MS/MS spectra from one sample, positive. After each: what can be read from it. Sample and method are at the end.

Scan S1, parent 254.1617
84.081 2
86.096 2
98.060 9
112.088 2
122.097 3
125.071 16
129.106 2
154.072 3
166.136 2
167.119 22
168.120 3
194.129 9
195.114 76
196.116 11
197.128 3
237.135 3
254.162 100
[M+H]+ of C11H19N5O2; a weak lead is Verpacamide A, NC(N)=NCCCC1NC(=O)C2CCCN2C1=O or something close to it. Class: Carboxylic acids and derivatives. (p = 0.67). It comes off at 0.5 min.
Peaks:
98.060 C5H8NO+
122.097 C8H12N+
125.071 C6H9N2O+
167.119 C9H15N2O+ loss of C2H5N3O
194.129 C10H16N3O+ loss of CH4N2O
195.114 C10H15N2O2+ loss of CH5N3
237.135 C11H17N4O2+ loss of NH3
254.162 C11H20N5O2+ (precursor)
Structure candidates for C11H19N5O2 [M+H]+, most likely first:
Verpacamide A, NC(N)=NCCCC1NC(=O)C2CCCN2C1=O: 67%
none of these: 33%

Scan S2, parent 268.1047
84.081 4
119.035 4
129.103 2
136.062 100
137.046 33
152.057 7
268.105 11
[M+H]+ of C10H13N5O4, probably Adenosine, Nc1ncnc2c1ncn2C1OC(CO)C(O)C1O. Class: Purine nucleosides. (p = 0.78). It comes off at 0.5 min.
Peaks:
84.081 C5H10N+
136.062 C5H6N5+ protonated adenine
137.046 C5H5N4O+
152.057 C5H6N5O+
268.105 C10H14N5O4+ (precursor)
Structure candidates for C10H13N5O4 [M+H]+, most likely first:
Adenosine, Nc1ncnc2c1ncn2C1OC(CO)C(O)C1O: 78%
none of these: 22%

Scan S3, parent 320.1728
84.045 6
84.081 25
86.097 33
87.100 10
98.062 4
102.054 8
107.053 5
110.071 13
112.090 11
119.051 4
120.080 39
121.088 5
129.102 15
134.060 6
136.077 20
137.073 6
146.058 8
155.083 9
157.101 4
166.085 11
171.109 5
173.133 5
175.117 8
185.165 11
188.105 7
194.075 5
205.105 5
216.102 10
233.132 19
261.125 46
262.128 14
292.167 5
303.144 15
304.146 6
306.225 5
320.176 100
Fragments with one fitting formula: 173.133 C13H17+, 157.101 C12H13+, 136.077 C8H10NO+, 120.080 C8H10N+, 110.071 C5H8N3+, 102.054 C4H8NO2+, 86.097 C5H12N+, 84.081 C5H10N+, 84.045 C4H6NO+. Ranked ion formulas (unconfirmed): C15H22N5O3+ (score 0.22, explains 74%). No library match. It comes off at 0.6 min.

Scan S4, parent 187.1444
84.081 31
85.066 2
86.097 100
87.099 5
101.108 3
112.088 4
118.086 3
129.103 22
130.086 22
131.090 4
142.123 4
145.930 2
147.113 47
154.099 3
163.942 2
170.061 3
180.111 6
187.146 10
Ion C9H19N2O2+, likely [M+H]+ of C9H18N2O2; structure open. (p = 0.79). It comes off at 0.6 min.
Peaks:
84.081 C5H10N+
86.097 C5H12N+
129.103 C6H13N2O+ loss of C3H6O
130.086 C6H12NO2+ loss of C3H7N
142.123 C8H16NO+ loss of CH3NO
147.113 C6H15N2O2+ loss of C3H4
187.146 C9H19N2O2+ (precursor)

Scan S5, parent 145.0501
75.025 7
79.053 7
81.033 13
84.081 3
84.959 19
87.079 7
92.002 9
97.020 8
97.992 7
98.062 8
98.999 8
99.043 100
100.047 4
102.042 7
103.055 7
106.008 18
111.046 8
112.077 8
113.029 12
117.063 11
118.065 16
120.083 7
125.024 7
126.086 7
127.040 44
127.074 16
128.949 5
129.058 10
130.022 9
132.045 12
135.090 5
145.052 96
Neutral losses: H2O to 127.040, CH2O2 to 99.043, CH2O2 + H2O to 81.033. Formula: undetermined. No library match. It comes off at 0.6 min.

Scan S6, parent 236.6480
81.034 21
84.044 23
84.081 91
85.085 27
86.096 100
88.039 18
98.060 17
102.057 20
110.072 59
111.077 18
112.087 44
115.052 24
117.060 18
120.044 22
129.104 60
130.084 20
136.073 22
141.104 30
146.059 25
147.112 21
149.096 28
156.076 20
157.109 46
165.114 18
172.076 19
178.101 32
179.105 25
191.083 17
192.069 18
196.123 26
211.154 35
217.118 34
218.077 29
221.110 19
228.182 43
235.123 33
Formula: undetermined. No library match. It comes off at 0.7 min.

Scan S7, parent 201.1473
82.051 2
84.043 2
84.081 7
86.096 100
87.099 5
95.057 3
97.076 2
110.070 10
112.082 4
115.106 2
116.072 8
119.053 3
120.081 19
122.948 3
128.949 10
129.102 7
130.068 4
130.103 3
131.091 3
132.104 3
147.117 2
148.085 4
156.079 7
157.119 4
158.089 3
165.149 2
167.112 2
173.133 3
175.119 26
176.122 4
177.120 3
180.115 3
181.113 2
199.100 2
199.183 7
Formula: undetermined. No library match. It comes off at 0.8 min.

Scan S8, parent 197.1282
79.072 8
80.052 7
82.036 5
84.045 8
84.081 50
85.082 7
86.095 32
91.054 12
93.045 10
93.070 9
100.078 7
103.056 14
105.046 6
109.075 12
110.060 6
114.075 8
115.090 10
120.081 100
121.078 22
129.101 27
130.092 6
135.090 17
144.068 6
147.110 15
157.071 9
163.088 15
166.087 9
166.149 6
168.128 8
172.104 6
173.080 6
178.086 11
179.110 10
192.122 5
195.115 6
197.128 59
Best ion formula, uncertain: C10H17N2O2+. It comes off at 0.8 min.

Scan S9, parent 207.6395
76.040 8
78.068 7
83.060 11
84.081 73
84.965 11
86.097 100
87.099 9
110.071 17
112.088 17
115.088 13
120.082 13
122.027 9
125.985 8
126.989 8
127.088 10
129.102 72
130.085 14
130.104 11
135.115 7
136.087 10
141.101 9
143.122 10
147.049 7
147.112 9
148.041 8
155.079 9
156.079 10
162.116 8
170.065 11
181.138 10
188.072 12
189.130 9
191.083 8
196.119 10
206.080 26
Formula: undetermined. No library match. It comes off at 0.8 min.

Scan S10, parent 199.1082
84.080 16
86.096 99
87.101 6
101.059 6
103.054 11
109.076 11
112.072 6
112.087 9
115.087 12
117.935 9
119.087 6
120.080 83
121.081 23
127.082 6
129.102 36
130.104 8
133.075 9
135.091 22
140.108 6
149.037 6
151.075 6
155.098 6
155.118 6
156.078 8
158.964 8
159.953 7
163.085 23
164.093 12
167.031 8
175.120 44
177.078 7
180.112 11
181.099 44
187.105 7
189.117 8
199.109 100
Best ion formula, uncertain: C9H15N2O3+. A better scan would help confirm this. (p = 0.89). It comes off at 0.8 min.
Peaks:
86.096 C5H12N+
101.059 C5H9O2+ loss of C4H6N2O
103.054 C8H7+ loss of CH8N2O3
109.076 C6H9N2+ loss of C3H6O3
115.087 C5H11N2O+ loss of C4H4O2
120.080 C8H10N+ loss of CH5NO3
129.102 C6H13N2O+ loss of C3H2O2
133.075 C8H9N2+ loss of CH6O3
155.118 C8H15N2O+ loss of CO2
199.109 C9H15N2O3+ (precursor)
Structure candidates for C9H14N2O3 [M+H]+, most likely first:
2-Methyl-3-(2',3',4'-trihydroxybutyl)pyrazine, Cc1nccnc1CC(O)C(O)CO: 14%
COc1nccnc1C(C)(O)CCO (in silico): 4%
none of these: 82%

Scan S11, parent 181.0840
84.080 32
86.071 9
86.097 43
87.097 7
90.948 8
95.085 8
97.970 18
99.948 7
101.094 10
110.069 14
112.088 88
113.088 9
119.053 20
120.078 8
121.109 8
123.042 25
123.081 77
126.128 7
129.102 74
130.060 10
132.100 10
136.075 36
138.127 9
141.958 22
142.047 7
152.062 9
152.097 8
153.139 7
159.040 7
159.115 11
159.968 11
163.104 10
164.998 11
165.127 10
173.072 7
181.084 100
Fragments with one fitting formula: 95.085 C7H11+, 86.071 C3H8N3+. Formula: undetermined. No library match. It comes off at 0.8 min.

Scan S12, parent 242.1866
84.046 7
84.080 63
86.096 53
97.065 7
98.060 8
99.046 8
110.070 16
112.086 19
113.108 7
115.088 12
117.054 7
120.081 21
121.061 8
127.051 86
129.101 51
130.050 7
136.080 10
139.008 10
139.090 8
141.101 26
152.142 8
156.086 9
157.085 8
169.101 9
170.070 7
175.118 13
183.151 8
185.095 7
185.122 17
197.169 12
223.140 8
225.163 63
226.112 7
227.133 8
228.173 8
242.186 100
Ion formula C12H24N3O2+; adduct and structure open. A better scan would help confirm this. (p = 0.91). It comes off at 0.8 min.
Peaks:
84.080 C5H10N+
86.096 C5H12N+
97.065 C6H9O+
98.060 C5H8NO+
113.108 C6H13N2+
115.088 C5H11N2O+
120.081 C8H10N+
127.051 C5H7N2O2+
141.101 C7H13N2O+
242.186 C12H24N3O2+ (precursor)
Structure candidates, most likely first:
H-Lys-Leu-OH, CC(C)CC(NC(=O)C(N)CCCCN)C(=O)O as [M+H-H2O]+: 25%
3-(4-aminobutyl)-6-(2-methylpropyl)piperazine-2,5-dione, CC(C)CC1NC(=O)C(CCCCN)NC1=O as [M+H]+: 4%
none of these: 71%

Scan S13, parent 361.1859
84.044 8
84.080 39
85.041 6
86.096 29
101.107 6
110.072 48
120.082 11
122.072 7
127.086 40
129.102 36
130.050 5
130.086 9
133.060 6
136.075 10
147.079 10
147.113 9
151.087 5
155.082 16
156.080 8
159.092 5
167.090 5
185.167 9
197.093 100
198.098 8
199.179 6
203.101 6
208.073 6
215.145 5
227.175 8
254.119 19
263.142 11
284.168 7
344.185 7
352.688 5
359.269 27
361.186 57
Fragments with one fitting formula: 120.082 C8H10N+, 101.107 C5H13N2+, 86.096 C5H12N+, 84.080 C5H10N+, 84.044 C4H6NO+. Formula: undetermined. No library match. It comes off at 0.8 min.

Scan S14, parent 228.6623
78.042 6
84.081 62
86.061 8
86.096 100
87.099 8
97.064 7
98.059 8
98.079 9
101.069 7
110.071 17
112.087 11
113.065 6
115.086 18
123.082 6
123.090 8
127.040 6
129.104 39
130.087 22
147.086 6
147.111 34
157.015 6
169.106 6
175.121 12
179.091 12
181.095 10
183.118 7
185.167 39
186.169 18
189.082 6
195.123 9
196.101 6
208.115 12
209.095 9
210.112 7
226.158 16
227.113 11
Formula: undetermined. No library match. It comes off at 0.8 min.

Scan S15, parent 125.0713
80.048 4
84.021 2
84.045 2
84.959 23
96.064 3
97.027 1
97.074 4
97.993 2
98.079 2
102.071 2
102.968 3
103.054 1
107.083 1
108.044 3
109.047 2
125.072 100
Ion formula C6H9N2O+; adduct and structure open. A better scan would help confirm this. It comes off at 0.9 min.

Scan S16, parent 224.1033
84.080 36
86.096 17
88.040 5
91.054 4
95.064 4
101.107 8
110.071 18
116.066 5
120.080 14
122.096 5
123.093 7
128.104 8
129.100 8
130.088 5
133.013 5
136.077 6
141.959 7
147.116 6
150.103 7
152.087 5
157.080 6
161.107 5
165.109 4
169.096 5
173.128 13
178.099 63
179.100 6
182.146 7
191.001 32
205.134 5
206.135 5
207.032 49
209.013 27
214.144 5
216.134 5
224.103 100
Ion C10H14N3O3+, likely [M+H]+ of C10H13N3O3; structure open. It comes off at 0.9 min.

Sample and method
Source: Eggerthella lenta
MS platform: maXis
Preparation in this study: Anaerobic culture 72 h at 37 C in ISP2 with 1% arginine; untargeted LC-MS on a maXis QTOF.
Method: maXis
Strain: DSM11863
Setting: anaerobic, 37 C
Time: 72 h
Medium: ISP2 with 1% arginine
Dataset: UCSF E lenta cultures of 30 isolates
Repository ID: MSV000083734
